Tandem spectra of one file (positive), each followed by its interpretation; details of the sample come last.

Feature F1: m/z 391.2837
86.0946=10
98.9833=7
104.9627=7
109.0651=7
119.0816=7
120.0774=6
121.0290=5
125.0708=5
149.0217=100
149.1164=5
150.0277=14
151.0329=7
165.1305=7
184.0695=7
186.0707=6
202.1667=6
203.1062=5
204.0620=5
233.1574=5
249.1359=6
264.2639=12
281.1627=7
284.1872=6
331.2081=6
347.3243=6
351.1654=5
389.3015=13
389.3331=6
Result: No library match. No formula scored well. Small ions: 149.1164 C7H17O3+, 109.0651 C7H9O+. Eluted at 10.0 min.

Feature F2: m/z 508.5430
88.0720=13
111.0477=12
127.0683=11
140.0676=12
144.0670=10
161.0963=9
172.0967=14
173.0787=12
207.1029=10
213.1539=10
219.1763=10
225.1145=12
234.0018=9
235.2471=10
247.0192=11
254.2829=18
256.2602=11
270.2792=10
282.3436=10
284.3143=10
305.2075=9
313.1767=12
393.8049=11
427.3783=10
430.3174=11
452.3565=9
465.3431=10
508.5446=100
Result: Tentative composition C34H70NO+. This scan alone may not settle the call. Eluted at 8.5 min.

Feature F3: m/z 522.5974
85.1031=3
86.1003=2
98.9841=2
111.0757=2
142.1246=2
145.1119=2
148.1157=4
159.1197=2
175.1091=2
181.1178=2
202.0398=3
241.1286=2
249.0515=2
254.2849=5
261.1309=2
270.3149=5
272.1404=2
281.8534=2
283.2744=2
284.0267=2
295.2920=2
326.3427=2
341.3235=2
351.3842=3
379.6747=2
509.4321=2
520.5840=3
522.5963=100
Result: Tentative composition C36H76N+. Eluted at 9.3 min.

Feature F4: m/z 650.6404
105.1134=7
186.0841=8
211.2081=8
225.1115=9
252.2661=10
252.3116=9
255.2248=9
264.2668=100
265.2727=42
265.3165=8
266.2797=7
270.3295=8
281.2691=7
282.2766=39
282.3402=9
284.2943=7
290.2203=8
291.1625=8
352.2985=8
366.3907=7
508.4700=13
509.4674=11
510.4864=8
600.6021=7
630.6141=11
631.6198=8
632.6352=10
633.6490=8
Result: Tentative composition C42H84NO3+. Eluted at 9.2 min.
Assigned peaks: 264.2668: C18H34N+; 284.2943: C18H38NO+; 508.4700: C32H62NO3+; 510.4864: C32H64NO3+; 632.6352: C42H82NO2+ (loss of H2O)

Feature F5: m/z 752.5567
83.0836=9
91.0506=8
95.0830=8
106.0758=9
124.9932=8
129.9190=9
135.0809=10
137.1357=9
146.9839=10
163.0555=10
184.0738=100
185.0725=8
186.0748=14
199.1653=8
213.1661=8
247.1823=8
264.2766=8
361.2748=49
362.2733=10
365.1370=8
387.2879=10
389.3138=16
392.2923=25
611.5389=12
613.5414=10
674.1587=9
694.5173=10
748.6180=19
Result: Tentative composition C43H79NO7P+. Likely class: Glycerophospholipids. Eluted at 9.6 min.
Assigned peaks: 135.0809: C9H11O+; 146.9839: C4H4O4P+; 186.0748: C8H12NO4+; 361.2748: C23H37O3+; 387.2879: C25H39O3+; 611.5389: C41H71O3+; 694.5173: C40H73NO6P+ (loss of C3H6O)

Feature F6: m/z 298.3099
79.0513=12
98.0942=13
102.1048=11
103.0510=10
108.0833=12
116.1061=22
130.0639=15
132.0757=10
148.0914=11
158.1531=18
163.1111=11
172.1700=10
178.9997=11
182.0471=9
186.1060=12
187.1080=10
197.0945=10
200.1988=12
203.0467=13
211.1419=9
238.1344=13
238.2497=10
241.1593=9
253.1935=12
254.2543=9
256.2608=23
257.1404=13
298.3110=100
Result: Ion formula C19H40NO+; adduct and structure open. Eluted at 9.4 min.

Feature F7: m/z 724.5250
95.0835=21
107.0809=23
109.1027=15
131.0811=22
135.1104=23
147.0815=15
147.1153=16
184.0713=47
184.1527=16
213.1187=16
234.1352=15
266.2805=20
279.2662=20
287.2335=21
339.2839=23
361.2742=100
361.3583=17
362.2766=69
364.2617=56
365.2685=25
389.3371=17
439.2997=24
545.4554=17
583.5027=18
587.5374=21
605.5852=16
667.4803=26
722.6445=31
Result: Ion formula C41H75NO7P+; adduct and structure open. This scan alone may not settle the call. Eluted at 10.1 min.

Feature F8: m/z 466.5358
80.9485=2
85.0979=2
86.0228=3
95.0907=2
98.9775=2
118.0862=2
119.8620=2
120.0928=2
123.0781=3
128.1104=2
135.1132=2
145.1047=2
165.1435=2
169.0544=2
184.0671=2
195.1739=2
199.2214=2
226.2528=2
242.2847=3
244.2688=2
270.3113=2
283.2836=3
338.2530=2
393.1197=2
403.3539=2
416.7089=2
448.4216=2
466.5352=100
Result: Tentative composition C32H68N+. This scan alone may not settle the call. Eluted at 9.4 min.

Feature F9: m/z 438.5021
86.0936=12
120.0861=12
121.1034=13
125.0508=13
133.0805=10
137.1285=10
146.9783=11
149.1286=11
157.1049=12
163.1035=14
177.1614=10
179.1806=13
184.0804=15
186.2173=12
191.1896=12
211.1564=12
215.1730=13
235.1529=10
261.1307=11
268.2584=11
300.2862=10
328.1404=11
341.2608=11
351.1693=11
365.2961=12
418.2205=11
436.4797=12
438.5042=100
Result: Tentative composition C30H64N+. This scan alone may not settle the call. Some main peaks are unassigned, so the spectrum may be mixed. Eluted at 9.2 min.

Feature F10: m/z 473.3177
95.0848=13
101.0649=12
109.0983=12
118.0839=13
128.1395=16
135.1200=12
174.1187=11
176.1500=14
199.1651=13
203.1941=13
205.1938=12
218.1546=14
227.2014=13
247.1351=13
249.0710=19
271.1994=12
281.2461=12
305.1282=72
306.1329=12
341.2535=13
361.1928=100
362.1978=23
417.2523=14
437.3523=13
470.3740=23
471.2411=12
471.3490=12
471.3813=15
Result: Tentative composition C29H46O3P+. This scan alone may not settle the call. Eluted at 9.8 min.

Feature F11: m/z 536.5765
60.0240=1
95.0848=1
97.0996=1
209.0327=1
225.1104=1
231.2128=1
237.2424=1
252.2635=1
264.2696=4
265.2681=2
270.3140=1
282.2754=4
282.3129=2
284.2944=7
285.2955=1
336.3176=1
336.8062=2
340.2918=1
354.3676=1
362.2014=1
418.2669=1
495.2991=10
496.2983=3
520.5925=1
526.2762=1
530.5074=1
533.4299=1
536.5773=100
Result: Tentative composition C36H74NO+. Eluted at 9.9 min.

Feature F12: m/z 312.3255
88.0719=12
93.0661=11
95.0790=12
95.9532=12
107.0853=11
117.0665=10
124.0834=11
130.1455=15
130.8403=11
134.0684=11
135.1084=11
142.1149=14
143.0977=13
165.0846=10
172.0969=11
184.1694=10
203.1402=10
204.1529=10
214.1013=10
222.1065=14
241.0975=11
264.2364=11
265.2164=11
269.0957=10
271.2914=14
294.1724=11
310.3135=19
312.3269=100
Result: Tentative composition C20H42NO+. Some main peaks are unassigned, so the spectrum may be mixed. Eluted at 9.6 min.

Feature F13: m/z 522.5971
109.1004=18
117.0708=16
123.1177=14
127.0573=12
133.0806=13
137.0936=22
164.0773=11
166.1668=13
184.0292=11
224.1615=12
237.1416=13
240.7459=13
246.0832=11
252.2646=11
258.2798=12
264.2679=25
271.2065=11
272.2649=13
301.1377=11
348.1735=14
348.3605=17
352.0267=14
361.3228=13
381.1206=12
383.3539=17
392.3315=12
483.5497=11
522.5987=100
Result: Tentative composition C36H76N+. Some main peaks are unassigned, so the spectrum may be mixed. Eluted at 8.4 min.

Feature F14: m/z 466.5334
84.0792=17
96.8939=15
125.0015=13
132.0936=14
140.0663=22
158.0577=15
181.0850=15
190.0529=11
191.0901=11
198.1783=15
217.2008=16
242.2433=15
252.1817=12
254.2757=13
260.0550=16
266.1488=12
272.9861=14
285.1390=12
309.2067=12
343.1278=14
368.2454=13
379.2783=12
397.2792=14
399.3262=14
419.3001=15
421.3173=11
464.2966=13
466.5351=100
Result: Tentative composition C32H68N+. This scan alone may not settle the call. Some main peaks are unassigned, so the spectrum may be mixed. Eluted at 8.5 min.

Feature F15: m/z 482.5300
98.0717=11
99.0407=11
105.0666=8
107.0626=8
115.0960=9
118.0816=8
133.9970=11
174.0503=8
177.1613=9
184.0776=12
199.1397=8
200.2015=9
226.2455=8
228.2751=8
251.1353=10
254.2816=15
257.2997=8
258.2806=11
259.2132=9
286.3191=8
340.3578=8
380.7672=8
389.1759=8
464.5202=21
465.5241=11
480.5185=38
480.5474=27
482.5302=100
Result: Ion formula C32H68NO+; adduct and structure open. This scan alone may not settle the call. Eluted at 9.0 min.

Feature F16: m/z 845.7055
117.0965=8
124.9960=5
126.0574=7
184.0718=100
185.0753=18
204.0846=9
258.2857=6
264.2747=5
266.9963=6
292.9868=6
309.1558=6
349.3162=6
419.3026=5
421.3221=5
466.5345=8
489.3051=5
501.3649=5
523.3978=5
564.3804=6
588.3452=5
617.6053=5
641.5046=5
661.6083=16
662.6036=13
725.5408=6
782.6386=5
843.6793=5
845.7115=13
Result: A weak lead: PC O-40:2, C48H94NO7P, [M+NH4]+. This scan alone may not settle the call. Eluted at 9.2 min.
Assigned peaks: 309.1558: C12H26N2O5P+; 466.5345: C32H68N+; 501.3649: C23H54N2O7P+; 617.6053: C45H77+; 662.6036: C42H80NO4+; 782.6386: C46H89NO6P+ (loss of C2H9NO); 845.7115: precursor

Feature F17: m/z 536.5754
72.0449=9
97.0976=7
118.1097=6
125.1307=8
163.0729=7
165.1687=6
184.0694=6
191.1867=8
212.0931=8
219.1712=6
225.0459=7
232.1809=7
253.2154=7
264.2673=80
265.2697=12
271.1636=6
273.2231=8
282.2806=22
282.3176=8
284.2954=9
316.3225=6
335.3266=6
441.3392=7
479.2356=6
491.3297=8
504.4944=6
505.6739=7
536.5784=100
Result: Tentative composition C36H74NO+. This scan alone may not settle the call. Eluted at 9.1 min.
Assigned peaks: 72.0449: C3H6NO+; 264.2673: C18H34N+; 282.2806: C18H36NO+; 284.2954: C18H38NO+; 536.5784: precursor

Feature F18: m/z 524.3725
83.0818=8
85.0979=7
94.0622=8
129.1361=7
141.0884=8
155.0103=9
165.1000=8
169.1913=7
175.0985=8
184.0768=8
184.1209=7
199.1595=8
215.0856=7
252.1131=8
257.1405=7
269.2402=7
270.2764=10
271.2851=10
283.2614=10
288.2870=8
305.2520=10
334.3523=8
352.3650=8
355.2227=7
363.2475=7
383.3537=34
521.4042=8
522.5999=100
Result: Tentative composition C26H55NO7P+. Some main peaks are unassigned, so the spectrum may be mixed. Eluted at 8.6 min.

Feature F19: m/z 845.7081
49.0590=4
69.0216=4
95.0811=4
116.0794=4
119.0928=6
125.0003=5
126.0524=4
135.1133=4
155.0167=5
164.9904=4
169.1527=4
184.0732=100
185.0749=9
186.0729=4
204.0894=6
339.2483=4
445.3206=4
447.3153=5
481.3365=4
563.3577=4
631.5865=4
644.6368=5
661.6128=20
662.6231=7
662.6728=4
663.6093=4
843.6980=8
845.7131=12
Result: Tentative composition C48H98N2O7P+. Likely class: Glycerophospholipids. Eluted at 8.7 min.
Assigned peaks: 125.0003: C2H6O4P+; 135.1133: C5H15N2O2+; 481.3365: C23H50N2O6P+; 661.6128: C43H81O4+; 663.6093: C46H79O2+; 845.7131: precursor

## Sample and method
Study organism: Pseudomonas aeruginosa group
MS platform: maXis
This injection: material: sputum culture in artificial CF medium; setting: pH 6.5; health: cystic fibrosis
Project: WinCF pH Experiments
Keywords: cystic fibrosis
MassIVE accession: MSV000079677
